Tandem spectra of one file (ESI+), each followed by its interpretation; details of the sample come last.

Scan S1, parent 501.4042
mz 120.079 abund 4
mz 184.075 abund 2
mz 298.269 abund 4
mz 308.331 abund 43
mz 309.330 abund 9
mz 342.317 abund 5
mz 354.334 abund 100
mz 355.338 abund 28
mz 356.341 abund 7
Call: Formula candidates: C31H53N2O3+ 0.55. Top candidate: [M+H]+ of C31H52N2O3. If C31H53N2O3+: fragments: 354.334 C22H44NO2+, 342.317 C24H40N+, 308.331 C21H42N+. It comes off at 8.2 min.

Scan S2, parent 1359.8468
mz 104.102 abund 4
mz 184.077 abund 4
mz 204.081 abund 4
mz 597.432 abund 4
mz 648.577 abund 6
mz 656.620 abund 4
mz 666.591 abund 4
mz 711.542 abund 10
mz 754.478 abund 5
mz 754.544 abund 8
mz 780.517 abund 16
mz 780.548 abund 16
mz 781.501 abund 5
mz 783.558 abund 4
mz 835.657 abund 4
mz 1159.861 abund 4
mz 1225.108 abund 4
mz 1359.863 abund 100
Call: The ion is C68H124N2NaO23+. This ion alone may not settle the call. It comes off at 8.6 min.

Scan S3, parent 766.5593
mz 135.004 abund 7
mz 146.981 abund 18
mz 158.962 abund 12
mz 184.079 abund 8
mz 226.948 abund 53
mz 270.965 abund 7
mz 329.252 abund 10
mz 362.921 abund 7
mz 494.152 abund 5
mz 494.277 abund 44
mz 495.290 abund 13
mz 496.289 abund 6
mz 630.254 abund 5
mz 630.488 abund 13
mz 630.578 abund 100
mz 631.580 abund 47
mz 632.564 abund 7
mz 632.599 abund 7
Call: Tentative composition C40H81NO10P+. It comes off at 11.1 min.

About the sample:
Source given for the study: animalia
Acquired on: maXis
Preparation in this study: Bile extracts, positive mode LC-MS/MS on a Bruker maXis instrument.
Method: positive mode LC-MS/MS, maXis
Material: bile
Title: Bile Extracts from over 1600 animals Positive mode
